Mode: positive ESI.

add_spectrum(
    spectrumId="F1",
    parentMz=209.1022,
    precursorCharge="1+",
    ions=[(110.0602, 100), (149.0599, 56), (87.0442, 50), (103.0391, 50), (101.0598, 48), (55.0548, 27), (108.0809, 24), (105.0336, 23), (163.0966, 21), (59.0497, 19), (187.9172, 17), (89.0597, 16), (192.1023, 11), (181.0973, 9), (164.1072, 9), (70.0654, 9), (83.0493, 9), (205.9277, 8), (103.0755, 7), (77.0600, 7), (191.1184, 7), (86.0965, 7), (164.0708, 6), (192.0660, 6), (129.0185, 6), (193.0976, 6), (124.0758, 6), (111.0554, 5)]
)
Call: Neutral losses: CH2O2 to 163.0966. Ion formula C8H17O6+; adduct and structure open. Retention time: 36 s.

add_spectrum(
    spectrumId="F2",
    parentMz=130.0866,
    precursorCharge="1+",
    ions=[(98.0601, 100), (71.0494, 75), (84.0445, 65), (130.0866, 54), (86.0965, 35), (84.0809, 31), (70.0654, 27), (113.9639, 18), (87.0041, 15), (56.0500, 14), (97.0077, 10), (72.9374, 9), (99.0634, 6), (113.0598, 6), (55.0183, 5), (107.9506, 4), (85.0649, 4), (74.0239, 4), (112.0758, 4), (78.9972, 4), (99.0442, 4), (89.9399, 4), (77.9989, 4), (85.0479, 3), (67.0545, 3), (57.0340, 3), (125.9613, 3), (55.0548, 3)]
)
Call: Neutral losses: CH4O to 98.0601, CO2 to 86.0965, CH2O2 to 84.0809, C2H6O to 84.0445. Ion C6H12NO2+, likely [M+H]+ of C6H11NO2; structure open. Retention time: 37 s.

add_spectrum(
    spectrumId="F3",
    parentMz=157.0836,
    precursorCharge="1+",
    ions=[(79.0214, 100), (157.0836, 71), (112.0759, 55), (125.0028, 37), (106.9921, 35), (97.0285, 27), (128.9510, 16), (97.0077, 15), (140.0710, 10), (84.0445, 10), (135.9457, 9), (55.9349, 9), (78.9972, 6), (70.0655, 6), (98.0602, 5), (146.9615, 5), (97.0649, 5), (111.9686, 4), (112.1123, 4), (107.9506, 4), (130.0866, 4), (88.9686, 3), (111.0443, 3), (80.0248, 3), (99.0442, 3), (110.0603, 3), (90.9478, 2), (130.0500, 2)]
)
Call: Ion formula probably C6H14NaO3+. This scan alone may not settle the call. Much of the strong signal is not assigned to this ion. Retention time: 38 s.

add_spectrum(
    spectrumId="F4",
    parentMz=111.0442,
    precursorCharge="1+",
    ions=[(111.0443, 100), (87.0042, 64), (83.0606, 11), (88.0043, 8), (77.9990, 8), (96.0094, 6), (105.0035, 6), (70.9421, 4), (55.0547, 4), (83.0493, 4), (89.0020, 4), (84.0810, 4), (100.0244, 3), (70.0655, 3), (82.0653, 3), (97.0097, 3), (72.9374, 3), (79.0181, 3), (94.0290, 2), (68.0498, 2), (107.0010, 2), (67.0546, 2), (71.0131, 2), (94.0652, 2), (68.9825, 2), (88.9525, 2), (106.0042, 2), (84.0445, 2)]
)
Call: Ion C6H7O2+, likely [M+H]+ of C6H6O2; structure open. Retention time: 39 s.

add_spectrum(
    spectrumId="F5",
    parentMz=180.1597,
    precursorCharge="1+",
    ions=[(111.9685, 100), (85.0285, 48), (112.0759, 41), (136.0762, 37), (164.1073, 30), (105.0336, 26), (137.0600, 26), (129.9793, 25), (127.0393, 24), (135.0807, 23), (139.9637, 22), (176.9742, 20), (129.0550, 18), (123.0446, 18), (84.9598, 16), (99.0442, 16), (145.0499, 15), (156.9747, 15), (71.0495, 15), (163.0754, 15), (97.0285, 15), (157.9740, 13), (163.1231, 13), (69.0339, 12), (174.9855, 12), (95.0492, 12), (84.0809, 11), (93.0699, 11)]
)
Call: Formula: undetermined. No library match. Retention time: 40 s.

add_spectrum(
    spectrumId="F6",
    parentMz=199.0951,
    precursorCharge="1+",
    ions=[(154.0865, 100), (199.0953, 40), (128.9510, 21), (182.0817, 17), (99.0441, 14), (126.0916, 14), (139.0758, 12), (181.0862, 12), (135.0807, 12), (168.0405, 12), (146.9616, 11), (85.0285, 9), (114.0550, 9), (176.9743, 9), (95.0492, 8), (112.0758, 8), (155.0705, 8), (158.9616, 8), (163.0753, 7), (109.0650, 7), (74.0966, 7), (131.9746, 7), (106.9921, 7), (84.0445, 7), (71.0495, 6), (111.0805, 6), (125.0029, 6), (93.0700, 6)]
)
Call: Low-mass fragments fit 155.0705 C8H11O3+, 154.0865 C8H12NO2+, 139.0758 C8H11O2+, 135.0807 C9H11O+, 126.0916 C7H12NO+, 99.0441 C5H7O2+, 95.0492 C6H7O+, 85.0285 C4H5O2+. Formula: undetermined. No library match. Retention time: 40 s.

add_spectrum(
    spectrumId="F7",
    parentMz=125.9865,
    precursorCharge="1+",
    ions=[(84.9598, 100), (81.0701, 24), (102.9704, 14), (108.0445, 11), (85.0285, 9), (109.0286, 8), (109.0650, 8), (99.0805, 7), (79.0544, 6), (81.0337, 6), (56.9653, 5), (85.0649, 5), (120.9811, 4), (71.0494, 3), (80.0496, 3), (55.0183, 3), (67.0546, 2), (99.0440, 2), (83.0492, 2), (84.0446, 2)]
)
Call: Likely calcium adduct ion: CaC3H4NO2+. Retention time: 42 s.

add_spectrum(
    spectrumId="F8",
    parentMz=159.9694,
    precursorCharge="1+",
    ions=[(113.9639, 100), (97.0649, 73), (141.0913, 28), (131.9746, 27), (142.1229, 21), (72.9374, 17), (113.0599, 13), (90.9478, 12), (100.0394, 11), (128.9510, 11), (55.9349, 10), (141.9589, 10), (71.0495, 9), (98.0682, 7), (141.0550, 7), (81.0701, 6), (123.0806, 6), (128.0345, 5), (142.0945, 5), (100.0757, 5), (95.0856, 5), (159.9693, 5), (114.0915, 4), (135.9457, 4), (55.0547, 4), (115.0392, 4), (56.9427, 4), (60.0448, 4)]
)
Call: Reads as inorganic or metal-containing ion. Retention time: 43 s.

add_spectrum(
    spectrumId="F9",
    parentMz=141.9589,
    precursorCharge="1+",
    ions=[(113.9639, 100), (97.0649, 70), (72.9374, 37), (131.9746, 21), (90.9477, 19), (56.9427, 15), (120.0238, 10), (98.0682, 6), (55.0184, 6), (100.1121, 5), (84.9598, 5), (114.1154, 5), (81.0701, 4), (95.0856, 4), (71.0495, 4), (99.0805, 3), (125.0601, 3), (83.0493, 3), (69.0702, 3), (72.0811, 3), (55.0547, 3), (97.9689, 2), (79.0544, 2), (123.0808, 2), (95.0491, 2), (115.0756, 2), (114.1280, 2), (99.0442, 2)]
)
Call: Likely iron adduct ion: FeC3H4NO2+. Retention time: 44 s.

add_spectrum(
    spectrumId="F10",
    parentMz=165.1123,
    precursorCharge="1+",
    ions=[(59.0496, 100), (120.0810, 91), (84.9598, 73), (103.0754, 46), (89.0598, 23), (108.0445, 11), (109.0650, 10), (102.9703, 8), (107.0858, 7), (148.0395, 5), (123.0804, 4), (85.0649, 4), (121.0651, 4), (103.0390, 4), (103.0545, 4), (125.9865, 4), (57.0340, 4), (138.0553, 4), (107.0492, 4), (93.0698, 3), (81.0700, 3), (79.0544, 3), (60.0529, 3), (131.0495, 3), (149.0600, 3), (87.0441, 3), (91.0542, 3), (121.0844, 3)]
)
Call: Low-mass fragments fit 120.0810 C8H10N+, 103.0754 C5H11O2+, 89.0598 C4H9O2+, 59.0496 C3H7O+. Formula: undetermined. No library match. Retention time: 44 s.

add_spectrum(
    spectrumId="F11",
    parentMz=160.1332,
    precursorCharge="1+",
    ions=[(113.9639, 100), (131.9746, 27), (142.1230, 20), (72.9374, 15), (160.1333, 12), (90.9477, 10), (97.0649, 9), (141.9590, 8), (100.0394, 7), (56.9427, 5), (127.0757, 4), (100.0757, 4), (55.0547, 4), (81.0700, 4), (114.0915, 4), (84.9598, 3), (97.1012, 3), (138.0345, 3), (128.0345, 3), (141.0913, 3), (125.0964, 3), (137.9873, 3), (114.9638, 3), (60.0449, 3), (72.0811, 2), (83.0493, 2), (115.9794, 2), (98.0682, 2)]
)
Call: Neutral losses: H2O to 142.1230. Ion formula probably C8H18NO2+. Much of the strong signal is not assigned to this ion. Retention time: 45 s.

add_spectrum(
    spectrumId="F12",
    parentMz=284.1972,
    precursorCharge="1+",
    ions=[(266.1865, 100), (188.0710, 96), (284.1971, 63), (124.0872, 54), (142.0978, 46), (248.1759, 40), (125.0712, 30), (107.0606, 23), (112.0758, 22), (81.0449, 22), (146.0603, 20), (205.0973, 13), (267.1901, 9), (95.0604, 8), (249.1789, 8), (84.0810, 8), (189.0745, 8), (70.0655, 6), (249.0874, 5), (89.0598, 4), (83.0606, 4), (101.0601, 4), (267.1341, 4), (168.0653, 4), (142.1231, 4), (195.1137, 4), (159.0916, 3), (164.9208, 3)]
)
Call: Neutral losses: H2O to 266.1865, 2 H2O to 248.1759. Ion C14H26N3O3+, likely [M+H]+ of C14H25N3O3; structure open. Retention time: 45 s.

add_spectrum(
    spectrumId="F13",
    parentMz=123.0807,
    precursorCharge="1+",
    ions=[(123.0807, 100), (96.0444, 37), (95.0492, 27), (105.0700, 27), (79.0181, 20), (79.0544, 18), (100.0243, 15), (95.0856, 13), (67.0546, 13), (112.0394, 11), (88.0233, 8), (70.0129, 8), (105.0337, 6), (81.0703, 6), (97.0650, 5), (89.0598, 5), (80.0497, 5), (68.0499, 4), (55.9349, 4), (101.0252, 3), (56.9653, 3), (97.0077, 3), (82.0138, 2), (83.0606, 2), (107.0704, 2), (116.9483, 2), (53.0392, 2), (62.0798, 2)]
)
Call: Neutral losses: H2O to 105.0700, CO to 95.0856, C2H4 to 95.0492, C2H2O to 81.0703. Ion C8H11O+, likely [M+H]+ of C8H10O; structure open. Retention time: 46 s.
Chance of each structure for C8H10O [M+H]+: 1-Phenylethanol, CC(O)c1ccccc1: 0.12; 2-Phenylethanol, OCCc1ccccc1: 0.05; 2-Methylbenzyl alcohol, Cc1ccccc1CO: 0.05; something else: 0.78

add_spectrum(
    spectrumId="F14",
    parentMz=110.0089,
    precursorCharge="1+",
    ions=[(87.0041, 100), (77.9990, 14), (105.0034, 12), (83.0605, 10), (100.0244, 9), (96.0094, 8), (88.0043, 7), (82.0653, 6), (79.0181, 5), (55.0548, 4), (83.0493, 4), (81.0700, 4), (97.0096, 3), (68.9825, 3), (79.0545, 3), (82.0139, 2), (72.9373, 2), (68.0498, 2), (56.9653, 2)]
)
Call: Likely magnesium adduct ion: MgC3H4NO2+. Retention time: 47 s.

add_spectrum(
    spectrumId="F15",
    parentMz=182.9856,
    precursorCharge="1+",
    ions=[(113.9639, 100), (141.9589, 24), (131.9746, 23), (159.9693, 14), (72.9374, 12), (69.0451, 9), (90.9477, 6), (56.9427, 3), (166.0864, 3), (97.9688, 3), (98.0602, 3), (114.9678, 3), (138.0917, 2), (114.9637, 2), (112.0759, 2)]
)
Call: Reads as inorganic or metal-containing ion. Retention time: 47 s.

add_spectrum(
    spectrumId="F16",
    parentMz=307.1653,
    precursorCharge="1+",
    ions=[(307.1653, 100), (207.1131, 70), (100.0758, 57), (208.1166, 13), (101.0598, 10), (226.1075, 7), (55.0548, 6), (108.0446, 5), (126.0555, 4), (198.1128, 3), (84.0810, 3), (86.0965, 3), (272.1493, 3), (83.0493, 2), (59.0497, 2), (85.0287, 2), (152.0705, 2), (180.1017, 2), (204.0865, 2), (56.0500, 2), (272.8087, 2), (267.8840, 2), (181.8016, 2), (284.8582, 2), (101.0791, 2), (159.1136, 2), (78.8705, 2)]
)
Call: Ion formula probably C16H23N2O4+. This ion alone may not settle the call. Retention time: 49 s.

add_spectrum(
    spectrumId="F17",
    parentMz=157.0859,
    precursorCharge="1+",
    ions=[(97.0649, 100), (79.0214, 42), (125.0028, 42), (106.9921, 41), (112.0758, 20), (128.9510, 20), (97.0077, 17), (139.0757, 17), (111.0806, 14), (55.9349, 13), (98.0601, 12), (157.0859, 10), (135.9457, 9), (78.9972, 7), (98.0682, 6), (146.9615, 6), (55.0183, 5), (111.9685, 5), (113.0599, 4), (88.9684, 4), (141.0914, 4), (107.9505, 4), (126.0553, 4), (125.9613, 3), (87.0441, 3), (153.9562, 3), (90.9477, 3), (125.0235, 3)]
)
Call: Neutral losses: H2O to 139.0757, CH2O2 to 111.0806, C2H4O2 to 97.0649. Ion C8H13O3+, likely [M+H]+ of C8H12O3; structure open. Much of the strong signal is not assigned to this ion. Retention time: 49 s.

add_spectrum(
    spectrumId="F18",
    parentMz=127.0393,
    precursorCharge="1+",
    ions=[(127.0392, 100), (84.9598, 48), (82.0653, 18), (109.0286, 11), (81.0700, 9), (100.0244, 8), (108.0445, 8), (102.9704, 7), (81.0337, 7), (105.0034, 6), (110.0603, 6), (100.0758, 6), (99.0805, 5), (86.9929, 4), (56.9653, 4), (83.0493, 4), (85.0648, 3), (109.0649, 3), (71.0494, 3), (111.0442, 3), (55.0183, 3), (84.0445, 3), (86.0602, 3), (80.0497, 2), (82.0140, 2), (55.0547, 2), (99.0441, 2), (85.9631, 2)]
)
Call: Neutral losses: H2O to 109.0286, CH2O2 to 81.0337. Ion formula probably C6H7O3+. Retention time: 49 s.

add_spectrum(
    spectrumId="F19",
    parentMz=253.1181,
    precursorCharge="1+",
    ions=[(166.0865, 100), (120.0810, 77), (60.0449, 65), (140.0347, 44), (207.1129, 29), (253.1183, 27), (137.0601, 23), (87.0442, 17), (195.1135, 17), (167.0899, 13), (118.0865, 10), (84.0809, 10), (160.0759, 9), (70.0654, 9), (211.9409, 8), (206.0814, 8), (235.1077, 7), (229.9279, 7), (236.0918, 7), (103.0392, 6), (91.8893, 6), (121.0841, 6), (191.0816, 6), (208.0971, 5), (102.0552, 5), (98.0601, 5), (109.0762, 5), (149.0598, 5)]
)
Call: Neutral losses: CH2O2 to 207.1129. Likely Ser-phe, NC(CO)C(=O)NC(Cc1ccccc1)C(=O)O or a close isomer (C12H16N2O4, [M+H]+). Likely class: Carboxylic acids and derivatives. Retention time: 50 s.
Chance of each structure for C12H16N2O4 [M+H]+: Ser-phe, NC(CO)C(=O)NC(Cc1ccccc1)C(=O)O: 0.73; something else: 0.27
